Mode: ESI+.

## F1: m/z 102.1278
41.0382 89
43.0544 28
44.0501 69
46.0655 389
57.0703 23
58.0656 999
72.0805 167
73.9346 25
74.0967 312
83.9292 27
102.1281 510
[M+H]+ of C6H15N, probably Triethylamine, CCN(CC)CC. Class: Organonitrogen compounds.
Peak assignments: 41.0382 C3H5+ loss of C3H11N | 44.0501 C2H6N+ loss of C4H10 | 46.0655 C2H8N+ loss of C4H8 | 58.0656 C3H8N+ loss of C3H8 | 72.0805 C4H10N+ loss of C2H6 | 74.0967 C4H12N+ loss of C2H4 | 102.1281 C6H16N+ (precursor)
Ranked candidates for C6H15N [M+H]+: Triethylamine, CCN(CC)CC, p=80% | other, p=20%

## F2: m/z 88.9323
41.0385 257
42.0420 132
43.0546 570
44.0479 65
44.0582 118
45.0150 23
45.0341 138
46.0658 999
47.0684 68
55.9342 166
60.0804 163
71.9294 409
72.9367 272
Likely iron adduct ion: FeHO2+.

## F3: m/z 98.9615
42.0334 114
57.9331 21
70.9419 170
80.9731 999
Likely inorganic or metal-containing ion.

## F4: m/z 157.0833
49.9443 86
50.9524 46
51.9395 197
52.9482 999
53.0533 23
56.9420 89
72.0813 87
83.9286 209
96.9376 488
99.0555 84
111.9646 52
Likely inorganic or metal-containing ion.

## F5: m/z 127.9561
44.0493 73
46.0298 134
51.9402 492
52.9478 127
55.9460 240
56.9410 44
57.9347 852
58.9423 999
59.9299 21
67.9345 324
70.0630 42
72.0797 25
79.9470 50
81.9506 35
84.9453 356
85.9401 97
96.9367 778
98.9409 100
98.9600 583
Likely inorganic or metal-containing ion.

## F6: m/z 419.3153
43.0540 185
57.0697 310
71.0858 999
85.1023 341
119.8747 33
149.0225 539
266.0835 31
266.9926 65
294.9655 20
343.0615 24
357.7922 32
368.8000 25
Best ion formula, uncertain: C26H43O4+. This spectrum alone may not be enough to confirm it.
Peak assignments: 43.0540 C3H7+ | 57.0697 C4H9+ | 71.0858 C5H11+ | 149.0225 C8H5O3+

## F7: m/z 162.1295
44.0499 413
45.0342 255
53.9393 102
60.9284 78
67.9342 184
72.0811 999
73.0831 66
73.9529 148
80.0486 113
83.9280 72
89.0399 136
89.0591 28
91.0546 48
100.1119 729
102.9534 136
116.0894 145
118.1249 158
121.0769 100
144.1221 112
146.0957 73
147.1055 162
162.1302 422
Fragments with one fitting formula: 100.1119 C6H14N+, 72.0811 C4H10N+, 44.0499 C2H6N+. Formula: undetermined. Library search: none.

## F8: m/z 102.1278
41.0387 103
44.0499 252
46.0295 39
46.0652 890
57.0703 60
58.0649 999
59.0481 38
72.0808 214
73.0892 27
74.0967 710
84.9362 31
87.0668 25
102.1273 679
[M+H]+ of C6H15N, probably Triethylamine, CCN(CC)CC. Class: Organonitrogen compounds.
Peak assignments: 41.0387 C3H5+ loss of C3H11N | 44.0499 C2H6N+ loss of C4H10 | 46.0652 C2H8N+ loss of C4H8 | 57.0703 C4H9+ loss of C2H7N | 58.0649 C3H8N+ loss of C3H8 | 72.0808 C4H10N+ loss of C2H6 | 74.0967 C4H12N+ loss of C2H4 | 102.1273 C6H16N+ (precursor)
Ranked candidates for C6H15N [M+H]+: Triethylamine, CCN(CC)CC, p=80% | other, p=20%

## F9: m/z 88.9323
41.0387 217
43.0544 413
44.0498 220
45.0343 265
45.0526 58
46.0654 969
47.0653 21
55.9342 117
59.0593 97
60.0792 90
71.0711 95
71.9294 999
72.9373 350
Likely iron adduct ion: FeHO2+.

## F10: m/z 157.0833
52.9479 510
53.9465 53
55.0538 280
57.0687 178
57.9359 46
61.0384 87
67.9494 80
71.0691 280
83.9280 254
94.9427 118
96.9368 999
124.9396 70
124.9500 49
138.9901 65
Likely inorganic or metal-containing ion.

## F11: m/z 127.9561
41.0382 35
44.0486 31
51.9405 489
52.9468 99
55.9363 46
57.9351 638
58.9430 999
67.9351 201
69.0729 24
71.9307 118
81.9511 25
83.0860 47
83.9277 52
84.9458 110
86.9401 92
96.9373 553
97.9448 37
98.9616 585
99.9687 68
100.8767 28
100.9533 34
Likely inorganic or metal-containing ion.

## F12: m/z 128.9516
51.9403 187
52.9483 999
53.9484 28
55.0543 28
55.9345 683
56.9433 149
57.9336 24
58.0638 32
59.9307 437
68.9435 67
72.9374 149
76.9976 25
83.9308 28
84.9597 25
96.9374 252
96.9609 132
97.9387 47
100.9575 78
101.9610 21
Likely inorganic or metal-containing ion.

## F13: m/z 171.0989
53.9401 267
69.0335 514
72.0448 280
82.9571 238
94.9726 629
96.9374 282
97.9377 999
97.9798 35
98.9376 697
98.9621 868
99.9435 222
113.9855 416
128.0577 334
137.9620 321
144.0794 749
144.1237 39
Formula: undetermined. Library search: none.

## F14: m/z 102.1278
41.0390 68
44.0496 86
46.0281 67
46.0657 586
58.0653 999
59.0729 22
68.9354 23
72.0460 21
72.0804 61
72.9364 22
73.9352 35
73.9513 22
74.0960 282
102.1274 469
[M+H]+ of C6H15N, probably Triethylamine, CCN(CC)CC. Class: Organonitrogen compounds.
Peak assignments: 41.0390 C3H5+ loss of C3H11N | 44.0496 C2H6N+ loss of C4H10 | 46.0657 C2H8N+ loss of C4H8 | 58.0653 C3H8N+ loss of C3H8 | 72.0804 C4H10N+ loss of C2H6 | 74.0960 C4H12N+ loss of C2H4 | 102.1274 C6H16N+ (precursor)
Ranked candidates for C6H15N [M+H]+: Triethylamine, CCN(CC)CC, p=80% | other, p=20%

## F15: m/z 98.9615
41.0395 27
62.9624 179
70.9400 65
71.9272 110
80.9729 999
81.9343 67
Likely inorganic or metal-containing ion.

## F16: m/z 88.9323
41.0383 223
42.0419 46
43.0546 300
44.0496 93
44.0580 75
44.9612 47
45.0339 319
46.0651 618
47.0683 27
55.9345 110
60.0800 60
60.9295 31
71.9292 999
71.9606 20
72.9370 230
Likely iron adduct ion: FeHO2+.

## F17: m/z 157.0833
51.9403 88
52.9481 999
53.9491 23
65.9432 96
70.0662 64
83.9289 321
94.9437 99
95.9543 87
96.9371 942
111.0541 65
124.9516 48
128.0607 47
Likely inorganic or metal-containing ion.

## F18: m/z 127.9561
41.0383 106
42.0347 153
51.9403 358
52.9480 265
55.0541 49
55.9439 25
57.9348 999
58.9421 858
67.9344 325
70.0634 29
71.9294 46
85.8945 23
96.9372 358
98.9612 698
Likely inorganic or metal-containing ion.

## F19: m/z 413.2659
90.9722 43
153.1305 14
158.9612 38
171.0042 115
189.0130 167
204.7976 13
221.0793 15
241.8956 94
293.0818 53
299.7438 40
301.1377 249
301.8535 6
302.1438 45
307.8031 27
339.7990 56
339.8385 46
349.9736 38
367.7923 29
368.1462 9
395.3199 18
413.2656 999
The ion is C24H38NaO4+.

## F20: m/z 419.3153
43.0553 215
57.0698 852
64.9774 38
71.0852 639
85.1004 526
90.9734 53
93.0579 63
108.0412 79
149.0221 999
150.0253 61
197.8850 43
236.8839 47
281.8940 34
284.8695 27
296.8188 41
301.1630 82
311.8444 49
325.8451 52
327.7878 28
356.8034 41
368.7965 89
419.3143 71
Best ion formula, uncertain: C26H43O4+. This spectrum alone may not be enough to confirm it.
Peak assignments: 57.0698 C4H9+ | 71.0852 C5H11+ | 85.1004 C6H13+ | 149.0221 C8H5O3+ | 419.3143 C26H43O4+ (precursor)

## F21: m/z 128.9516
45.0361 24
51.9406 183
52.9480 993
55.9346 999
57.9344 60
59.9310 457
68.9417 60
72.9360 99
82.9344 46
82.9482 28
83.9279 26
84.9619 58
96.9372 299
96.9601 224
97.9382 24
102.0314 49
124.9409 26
Likely inorganic or metal-containing ion.

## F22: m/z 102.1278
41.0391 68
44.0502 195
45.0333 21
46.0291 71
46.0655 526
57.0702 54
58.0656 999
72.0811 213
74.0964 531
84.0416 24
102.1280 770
[M+H]+ of C6H15N, probably Triethylamine, CCN(CC)CC. Class: Organonitrogen compounds.
Peak assignments: 41.0391 C3H5+ loss of C3H11N | 44.0502 C2H6N+ loss of C4H10 | 46.0655 C2H8N+ loss of C4H8 | 57.0702 C4H9+ loss of C2H7N | 58.0656 C3H8N+ loss of C3H8 | 72.0811 C4H10N+ loss of C2H6 | 74.0964 C4H12N+ loss of C2H4 | 102.1280 C6H16N+ (precursor)
Ranked candidates for C6H15N [M+H]+: Triethylamine, CCN(CC)CC, p=80% | other, p=20%

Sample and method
Organism: Homo sapiens
MS platform: 6545 Q-TOF LC/MS
Study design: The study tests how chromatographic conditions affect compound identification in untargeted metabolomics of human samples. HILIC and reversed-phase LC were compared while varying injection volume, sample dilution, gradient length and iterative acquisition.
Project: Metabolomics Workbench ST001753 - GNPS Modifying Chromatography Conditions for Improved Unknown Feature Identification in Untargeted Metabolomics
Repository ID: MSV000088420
